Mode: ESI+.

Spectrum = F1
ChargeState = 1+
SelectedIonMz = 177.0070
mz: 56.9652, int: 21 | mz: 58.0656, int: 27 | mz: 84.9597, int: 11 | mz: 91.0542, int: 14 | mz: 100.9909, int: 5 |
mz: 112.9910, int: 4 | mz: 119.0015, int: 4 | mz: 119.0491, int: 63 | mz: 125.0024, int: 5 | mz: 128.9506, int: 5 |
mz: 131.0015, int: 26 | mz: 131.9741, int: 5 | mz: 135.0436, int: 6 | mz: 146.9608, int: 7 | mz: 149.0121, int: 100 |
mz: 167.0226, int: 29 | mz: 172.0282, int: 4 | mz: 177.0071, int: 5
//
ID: Likely calcium adduct ion: CaC4H9O5+. It comes off at 0.3 min.

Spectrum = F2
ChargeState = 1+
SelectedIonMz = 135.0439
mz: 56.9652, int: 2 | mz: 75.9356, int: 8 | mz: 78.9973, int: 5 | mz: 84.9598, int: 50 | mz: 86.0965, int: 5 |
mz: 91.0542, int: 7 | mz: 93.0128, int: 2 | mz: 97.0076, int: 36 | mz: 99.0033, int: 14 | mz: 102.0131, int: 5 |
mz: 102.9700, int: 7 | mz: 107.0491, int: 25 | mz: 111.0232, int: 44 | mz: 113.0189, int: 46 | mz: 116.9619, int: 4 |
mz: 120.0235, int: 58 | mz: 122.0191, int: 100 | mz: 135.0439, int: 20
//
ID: Tentative composition C8H7O2+. This scan alone may not settle the call. Some main peaks are unassigned, so the spectrum may be mixed. It comes off at 0.3 min.

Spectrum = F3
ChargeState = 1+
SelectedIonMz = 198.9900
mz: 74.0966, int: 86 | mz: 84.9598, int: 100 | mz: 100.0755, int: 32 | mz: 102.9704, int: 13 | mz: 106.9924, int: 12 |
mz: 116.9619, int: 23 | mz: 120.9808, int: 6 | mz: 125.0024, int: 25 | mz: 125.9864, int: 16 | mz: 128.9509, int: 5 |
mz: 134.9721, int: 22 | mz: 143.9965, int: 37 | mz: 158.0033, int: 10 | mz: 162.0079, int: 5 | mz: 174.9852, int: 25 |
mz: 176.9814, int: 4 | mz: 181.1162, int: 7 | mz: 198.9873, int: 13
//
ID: Likely calcium adduct ion: CaC5H4N4ONa+. It comes off at 0.3 min.

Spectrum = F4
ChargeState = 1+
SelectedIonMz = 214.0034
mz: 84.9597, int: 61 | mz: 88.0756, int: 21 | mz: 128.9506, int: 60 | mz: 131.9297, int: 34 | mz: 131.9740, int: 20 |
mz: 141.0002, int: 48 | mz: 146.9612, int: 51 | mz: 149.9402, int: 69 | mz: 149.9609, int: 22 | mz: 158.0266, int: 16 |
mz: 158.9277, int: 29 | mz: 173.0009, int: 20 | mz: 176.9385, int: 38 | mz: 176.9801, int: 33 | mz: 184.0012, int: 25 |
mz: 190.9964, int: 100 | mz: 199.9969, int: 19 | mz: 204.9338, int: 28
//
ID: Likely inorganic or metal-containing ion. It comes off at 0.3 min.

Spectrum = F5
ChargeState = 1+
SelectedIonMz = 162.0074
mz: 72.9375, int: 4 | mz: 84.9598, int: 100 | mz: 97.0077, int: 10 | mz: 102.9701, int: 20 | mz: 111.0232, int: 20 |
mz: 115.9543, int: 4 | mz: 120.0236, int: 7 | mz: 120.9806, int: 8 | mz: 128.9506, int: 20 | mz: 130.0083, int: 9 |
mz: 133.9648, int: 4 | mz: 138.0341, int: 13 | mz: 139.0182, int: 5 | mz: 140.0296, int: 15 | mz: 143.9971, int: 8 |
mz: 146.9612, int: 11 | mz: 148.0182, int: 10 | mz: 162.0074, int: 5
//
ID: Likely inorganic or metal-containing ion. It comes off at 0.4 min.

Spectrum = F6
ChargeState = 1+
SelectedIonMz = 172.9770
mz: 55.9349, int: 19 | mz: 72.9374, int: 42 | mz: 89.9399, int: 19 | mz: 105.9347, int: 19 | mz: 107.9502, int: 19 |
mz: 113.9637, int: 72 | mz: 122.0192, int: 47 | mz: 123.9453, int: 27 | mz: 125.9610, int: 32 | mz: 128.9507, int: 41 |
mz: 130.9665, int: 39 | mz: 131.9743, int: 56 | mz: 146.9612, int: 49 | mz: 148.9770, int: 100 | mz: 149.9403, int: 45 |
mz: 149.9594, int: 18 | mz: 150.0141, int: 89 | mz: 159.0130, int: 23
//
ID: Likely inorganic or metal-containing ion. It comes off at 0.4 min.

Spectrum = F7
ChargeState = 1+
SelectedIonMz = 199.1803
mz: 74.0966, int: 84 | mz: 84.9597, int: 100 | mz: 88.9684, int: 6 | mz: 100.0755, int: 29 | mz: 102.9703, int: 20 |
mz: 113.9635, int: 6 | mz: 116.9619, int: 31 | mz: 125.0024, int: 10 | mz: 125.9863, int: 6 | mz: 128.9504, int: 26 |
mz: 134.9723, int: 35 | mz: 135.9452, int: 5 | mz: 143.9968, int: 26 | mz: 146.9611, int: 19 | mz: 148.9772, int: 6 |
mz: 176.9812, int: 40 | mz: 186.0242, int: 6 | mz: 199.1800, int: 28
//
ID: Composition C11H23N2O+; not identified further. This scan alone may not settle the call. Some main peaks are unassigned, so the spectrum may be mixed. It comes off at 0.4 min.

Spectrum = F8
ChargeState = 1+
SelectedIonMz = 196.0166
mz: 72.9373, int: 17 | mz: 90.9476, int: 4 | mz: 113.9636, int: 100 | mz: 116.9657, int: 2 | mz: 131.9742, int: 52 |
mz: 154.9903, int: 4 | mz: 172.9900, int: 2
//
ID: Likely inorganic or metal-containing ion. It comes off at 0.4 min.

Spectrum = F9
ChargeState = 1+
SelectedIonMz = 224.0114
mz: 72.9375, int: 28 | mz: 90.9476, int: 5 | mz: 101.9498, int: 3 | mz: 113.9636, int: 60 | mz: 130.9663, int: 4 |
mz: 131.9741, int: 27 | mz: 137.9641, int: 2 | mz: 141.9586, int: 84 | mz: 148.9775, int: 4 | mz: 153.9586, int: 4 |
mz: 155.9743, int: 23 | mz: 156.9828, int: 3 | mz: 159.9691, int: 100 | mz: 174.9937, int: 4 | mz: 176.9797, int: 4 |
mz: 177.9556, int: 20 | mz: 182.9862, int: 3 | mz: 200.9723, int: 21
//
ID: Likely inorganic or metal-containing ion. It comes off at 0.4 min.

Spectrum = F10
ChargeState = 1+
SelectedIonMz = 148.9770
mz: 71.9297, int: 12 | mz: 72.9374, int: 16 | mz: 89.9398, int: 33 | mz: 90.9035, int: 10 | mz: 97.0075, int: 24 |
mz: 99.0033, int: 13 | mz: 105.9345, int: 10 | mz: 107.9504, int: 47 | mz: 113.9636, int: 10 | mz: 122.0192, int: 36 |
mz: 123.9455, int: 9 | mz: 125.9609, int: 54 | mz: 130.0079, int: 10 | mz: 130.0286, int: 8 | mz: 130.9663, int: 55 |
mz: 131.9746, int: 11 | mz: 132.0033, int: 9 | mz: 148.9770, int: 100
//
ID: Likely inorganic or metal-containing ion. It comes off at 0.4 min.

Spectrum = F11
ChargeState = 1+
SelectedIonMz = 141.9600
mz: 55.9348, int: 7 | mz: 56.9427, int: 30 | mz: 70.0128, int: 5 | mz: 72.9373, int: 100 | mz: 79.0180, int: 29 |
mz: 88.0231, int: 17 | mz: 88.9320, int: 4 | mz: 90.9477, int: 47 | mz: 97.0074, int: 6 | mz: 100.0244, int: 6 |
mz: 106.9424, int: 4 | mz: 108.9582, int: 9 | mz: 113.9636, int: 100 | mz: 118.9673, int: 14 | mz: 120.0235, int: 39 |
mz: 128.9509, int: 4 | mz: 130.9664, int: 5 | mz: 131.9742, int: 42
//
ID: Likely inorganic or metal-containing ion. It comes off at 0.4 min.

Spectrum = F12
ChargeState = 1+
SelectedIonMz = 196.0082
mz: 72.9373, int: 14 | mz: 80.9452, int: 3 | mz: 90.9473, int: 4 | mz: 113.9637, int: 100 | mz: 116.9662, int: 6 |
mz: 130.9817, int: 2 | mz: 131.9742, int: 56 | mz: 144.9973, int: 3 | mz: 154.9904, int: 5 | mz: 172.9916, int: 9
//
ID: Likely inorganic or metal-containing ion. It comes off at 0.4 min.

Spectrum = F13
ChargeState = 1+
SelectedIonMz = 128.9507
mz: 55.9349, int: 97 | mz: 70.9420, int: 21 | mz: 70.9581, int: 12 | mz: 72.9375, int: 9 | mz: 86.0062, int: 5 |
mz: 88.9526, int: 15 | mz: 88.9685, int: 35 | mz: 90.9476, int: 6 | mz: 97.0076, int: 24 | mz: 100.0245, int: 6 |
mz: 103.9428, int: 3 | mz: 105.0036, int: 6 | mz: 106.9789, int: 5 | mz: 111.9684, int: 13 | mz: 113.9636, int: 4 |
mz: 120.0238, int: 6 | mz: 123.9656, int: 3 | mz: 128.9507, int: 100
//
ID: Likely inorganic or metal-containing ion. It comes off at 0.5 min.

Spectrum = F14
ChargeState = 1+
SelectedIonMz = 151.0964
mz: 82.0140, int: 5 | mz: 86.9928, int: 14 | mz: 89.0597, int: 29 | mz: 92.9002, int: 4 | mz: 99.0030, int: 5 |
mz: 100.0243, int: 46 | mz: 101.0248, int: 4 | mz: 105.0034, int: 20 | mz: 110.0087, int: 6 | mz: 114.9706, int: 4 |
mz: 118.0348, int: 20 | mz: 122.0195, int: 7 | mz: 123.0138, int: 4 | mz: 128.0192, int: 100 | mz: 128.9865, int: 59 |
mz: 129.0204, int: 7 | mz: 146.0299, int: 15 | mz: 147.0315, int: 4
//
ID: Composition C6H15O4+; not identified further. Some main peaks are unassigned, so the spectrum may be mixed. It comes off at 0.5 min.

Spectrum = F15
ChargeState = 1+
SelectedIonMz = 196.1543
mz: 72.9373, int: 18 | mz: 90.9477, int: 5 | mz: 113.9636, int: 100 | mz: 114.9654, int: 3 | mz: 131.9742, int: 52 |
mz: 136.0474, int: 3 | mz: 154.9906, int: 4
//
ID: Likely inorganic or metal-containing ion. It comes off at 0.6 min.

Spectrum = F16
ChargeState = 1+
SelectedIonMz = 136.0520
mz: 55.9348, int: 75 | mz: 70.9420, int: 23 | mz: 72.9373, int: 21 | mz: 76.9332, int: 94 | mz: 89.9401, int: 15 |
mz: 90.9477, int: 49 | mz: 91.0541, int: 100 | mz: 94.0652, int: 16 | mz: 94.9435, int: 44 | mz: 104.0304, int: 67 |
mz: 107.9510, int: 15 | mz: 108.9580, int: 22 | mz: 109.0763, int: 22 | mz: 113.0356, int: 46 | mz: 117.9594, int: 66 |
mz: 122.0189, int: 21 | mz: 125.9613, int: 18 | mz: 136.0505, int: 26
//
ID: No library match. No formula scored well. It comes off at 0.6 min.

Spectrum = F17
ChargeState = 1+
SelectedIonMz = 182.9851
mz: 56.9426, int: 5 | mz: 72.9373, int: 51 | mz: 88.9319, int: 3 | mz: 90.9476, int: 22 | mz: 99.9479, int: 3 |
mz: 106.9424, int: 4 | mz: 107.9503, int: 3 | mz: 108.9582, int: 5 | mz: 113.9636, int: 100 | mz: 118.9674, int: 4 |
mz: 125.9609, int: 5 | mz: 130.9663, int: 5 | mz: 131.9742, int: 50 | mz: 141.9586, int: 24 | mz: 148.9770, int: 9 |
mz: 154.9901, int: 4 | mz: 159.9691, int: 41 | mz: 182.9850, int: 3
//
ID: Likely inorganic or metal-containing ion. It comes off at 0.6 min.

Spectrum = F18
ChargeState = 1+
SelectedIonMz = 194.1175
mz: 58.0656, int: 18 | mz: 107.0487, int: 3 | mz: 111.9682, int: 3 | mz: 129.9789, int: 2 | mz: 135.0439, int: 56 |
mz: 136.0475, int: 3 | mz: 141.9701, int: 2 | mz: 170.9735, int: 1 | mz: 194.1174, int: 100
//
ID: C11H16NO2+; most likely C11H16NO2 as [M]+. No structure assigned. It comes off at 0.6 min.
Candidates for C11H16NO2 [M]+, with the chance of each: 0.57 (4-carboxyphenyl)methyl-trimethylazanium, C[N+](C)(C)Cc1ccc(C(=O)O)cc1; 0.06 (3-carboxyphenyl)methyl-trimethylazanium, C[N+](C)(C)Cc1cccc(C(=O)O)c1; 0.37 something else
Peaks: m/z 58.0656 C3H8N+; m/z 107.0487 C7H7O+ (C4H9NO lost); m/z 135.0439 C8H7O2+ (C3H9N lost); m/z 194.1174 C11H16NO2+ precursor

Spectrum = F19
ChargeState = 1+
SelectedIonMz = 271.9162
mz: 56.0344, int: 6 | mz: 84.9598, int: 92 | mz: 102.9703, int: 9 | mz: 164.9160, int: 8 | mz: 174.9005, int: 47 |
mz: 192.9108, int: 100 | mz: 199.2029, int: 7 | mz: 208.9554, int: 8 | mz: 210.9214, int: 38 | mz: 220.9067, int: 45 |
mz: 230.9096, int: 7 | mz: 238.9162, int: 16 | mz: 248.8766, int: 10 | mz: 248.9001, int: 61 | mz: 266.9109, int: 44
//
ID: Likely inorganic or metal-containing ion. It comes off at 0.6 min.

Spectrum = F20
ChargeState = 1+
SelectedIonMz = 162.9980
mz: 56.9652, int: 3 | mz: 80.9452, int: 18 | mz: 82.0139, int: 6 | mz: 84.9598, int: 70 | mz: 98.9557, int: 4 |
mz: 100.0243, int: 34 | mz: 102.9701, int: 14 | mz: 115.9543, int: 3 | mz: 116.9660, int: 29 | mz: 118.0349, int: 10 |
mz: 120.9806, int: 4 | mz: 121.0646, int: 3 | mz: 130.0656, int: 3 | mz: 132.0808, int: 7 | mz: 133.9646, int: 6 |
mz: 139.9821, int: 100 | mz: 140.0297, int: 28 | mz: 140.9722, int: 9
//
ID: Likely inorganic or metal-containing ion. It comes off at 0.6 min.

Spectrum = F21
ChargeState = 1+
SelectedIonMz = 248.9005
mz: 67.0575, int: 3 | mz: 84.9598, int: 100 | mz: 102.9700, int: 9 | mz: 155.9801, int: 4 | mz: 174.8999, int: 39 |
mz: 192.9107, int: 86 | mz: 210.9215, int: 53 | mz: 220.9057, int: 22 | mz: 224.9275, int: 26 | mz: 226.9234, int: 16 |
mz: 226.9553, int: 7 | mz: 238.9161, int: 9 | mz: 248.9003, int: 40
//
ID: Likely inorganic or metal-containing ion. It comes off at 0.6 min.

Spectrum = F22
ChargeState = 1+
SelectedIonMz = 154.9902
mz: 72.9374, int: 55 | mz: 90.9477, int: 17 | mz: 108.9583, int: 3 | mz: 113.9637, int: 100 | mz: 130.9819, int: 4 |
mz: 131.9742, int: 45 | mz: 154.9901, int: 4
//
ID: Likely inorganic or metal-containing ion. It comes off at 0.6 min.

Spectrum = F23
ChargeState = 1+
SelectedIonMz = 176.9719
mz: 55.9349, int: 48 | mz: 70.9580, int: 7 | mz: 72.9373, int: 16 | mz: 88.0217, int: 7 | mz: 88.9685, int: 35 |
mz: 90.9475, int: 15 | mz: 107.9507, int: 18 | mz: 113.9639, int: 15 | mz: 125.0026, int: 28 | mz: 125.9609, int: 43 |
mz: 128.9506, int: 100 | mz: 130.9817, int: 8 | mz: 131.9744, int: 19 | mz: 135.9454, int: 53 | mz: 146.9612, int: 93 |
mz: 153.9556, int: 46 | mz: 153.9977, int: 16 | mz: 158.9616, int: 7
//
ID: Likely inorganic or metal-containing ion. It comes off at 0.6 min.

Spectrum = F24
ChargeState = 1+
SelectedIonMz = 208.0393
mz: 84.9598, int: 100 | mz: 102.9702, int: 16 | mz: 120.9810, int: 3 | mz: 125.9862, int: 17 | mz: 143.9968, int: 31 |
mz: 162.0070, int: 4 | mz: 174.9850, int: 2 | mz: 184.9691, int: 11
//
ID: Likely inorganic or metal-containing ion. It comes off at 0.6 min.

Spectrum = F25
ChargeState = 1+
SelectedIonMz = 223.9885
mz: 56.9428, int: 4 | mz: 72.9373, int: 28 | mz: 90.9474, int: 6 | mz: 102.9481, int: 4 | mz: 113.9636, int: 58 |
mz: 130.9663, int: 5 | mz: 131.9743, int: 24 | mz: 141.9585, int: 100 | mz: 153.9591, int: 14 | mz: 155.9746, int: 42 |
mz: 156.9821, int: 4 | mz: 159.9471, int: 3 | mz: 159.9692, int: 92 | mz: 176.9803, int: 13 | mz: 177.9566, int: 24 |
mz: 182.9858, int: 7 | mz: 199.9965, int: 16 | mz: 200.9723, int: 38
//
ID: Likely inorganic or metal-containing ion. It comes off at 0.6 min.

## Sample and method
Source given for the study: food fermentation metagenome
Instrument: Q Exactive
Preparation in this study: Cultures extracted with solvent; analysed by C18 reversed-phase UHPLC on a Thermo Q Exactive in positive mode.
Method: C18 RP-UHPLC positive, Q Exactive
Project: cheese cultures - Jan 2018
Repository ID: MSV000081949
